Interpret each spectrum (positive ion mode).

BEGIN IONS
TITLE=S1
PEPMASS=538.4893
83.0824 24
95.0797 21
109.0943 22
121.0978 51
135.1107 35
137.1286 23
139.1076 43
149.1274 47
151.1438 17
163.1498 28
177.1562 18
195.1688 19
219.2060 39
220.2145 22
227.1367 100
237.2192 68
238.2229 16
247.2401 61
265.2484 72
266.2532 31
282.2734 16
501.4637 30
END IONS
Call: Low-mass fragments fit 149.1274 C6H17N2O2+. RT 12.9 min.

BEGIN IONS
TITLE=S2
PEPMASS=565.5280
80.0375 3
81.0686 3
109.0980 2
119.0826 3
149.1345 2
252.2642 15
264.2668 100 C18H34N+
265.2682 25
282.2793 11 C18H36NO+
283.2770 3
327.2270 3
562.5087 3
563.4682 5
END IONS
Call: Likely the lipid Cer 35:3;O2 (C35H65NO3, [M+NH4]+). RT 12.4 min.

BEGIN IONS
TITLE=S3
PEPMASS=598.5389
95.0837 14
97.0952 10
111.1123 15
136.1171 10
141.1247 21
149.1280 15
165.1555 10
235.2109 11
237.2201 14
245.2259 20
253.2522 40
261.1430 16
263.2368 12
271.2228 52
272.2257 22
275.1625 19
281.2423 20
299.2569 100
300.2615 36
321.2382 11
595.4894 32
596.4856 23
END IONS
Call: C36H72NO5+; most likely C36H68O5 as [M+NH4]+. No structure assigned. Some main peaks are unassigned, so the spectrum may be mixed. RT 12.2 min.

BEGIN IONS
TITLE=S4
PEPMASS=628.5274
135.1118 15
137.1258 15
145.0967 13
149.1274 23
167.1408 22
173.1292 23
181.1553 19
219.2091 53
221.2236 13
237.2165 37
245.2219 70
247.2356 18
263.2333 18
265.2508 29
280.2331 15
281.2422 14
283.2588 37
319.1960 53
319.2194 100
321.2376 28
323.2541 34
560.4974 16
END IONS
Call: Low-mass fragments fit 149.1274 C6H17N2O2+, 145.0967 C6H13N2O2+, 135.1118 C5H15N2O2+. RT 12.7 min.

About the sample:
Species: Homo sapiens
MS platform: maXis
Study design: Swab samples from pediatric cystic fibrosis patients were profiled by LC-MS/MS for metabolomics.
Method: maXis LC-MS/MS
Clinical group: pediatric cystic fibrosis
Data set: Pediatric CF samples
